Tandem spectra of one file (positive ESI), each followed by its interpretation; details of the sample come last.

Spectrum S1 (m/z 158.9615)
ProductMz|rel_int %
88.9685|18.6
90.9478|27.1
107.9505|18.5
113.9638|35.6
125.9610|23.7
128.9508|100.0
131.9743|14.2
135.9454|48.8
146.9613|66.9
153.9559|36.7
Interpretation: Likely inorganic or metal-containing ion. Confidence 0.80. Retention 14.9 min.

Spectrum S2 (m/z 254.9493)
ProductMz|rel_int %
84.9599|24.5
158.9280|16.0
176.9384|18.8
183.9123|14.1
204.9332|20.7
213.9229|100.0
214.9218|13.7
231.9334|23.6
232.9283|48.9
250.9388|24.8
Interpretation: Likely inorganic or metal-containing ion. Confidence 0.80. Retention 14.9 min.

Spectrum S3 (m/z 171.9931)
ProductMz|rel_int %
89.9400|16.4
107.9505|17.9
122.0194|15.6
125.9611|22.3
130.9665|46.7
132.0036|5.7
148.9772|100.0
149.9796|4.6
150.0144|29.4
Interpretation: Likely inorganic or metal-containing ion. Confidence 0.80. Retention 15.0 min.

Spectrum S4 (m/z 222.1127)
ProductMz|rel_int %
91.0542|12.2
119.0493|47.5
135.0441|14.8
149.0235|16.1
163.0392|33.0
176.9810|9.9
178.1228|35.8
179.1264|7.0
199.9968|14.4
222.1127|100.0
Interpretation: Tentative composition C12H16NO3+. Confidence 0.69. Retention 14.9 min.
Peaks:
- 91.0542 C7H7+
- 119.0493 C8H7O+
- 135.0441 C8H7O2+
- 149.0235 C8H5O3+
- 163.0392 C9H7O3+
- 178.1228 C11H16NO+
- 222.1127 C12H16NO3+ (precursor)

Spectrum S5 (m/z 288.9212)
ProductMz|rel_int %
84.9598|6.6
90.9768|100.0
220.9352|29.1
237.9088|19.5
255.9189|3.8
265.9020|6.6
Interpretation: Likely inorganic or metal-containing ion. Confidence 0.80. Retention 14.9 min.

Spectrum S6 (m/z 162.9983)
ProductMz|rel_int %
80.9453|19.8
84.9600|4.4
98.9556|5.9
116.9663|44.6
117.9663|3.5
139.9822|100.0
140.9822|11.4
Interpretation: Likely inorganic or metal-containing ion. Confidence 0.80. Retention 15.0 min.

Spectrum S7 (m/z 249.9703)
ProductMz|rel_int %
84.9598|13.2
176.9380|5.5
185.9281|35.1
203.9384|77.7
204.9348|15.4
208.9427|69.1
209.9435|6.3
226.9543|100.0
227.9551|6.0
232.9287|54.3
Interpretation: Likely inorganic or metal-containing ion. Confidence 0.80. Retention 14.9 min.

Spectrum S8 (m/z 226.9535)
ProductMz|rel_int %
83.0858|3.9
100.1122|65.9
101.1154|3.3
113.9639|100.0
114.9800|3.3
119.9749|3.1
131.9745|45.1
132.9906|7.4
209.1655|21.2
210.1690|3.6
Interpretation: Likely inorganic or metal-containing ion. This scan alone may not settle the call. Confidence 0.71. Retention 15.0 min.

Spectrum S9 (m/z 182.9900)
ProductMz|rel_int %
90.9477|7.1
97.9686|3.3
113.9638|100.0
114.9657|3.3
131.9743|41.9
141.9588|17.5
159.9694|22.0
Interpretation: Likely inorganic or metal-containing ion. Confidence 0.80. Retention 14.9 min.

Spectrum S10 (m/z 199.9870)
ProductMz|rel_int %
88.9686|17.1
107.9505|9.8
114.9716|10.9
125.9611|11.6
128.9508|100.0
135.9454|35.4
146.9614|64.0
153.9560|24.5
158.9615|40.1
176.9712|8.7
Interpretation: Likely inorganic or metal-containing ion. Confidence 0.80. Retention 14.9 min.

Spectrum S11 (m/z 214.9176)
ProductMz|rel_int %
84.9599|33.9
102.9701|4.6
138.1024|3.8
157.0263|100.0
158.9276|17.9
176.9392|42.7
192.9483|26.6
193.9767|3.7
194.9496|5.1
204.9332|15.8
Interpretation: Likely inorganic or metal-containing ion. Confidence 0.80. Retention 15.0 min.

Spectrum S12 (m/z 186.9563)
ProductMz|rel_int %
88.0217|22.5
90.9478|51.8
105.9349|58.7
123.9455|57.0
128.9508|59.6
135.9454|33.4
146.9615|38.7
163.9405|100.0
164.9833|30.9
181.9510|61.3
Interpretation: Likely inorganic or metal-containing ion. Confidence 0.80. Retention 14.9 min.

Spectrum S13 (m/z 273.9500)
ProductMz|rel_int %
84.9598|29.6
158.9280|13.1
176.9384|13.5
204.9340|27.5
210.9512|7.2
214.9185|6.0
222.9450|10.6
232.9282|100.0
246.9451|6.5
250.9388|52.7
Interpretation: Likely inorganic or metal-containing ion. Confidence 0.80. Retention 14.9 min.

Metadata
Mass spectrometer: Q Exactive
Study design: Non-targeted LC-MS/MS of solid-phase (PPL) extracted dissolved organic matter from marine water sampled in a bay. The runs are samples of different extraction volumes plus many blanks; no treatment comparison is designed.
Sample metadata: run type: blank; method: positive mode
Data set: Marine DOM Hawaii K-Bay Survey
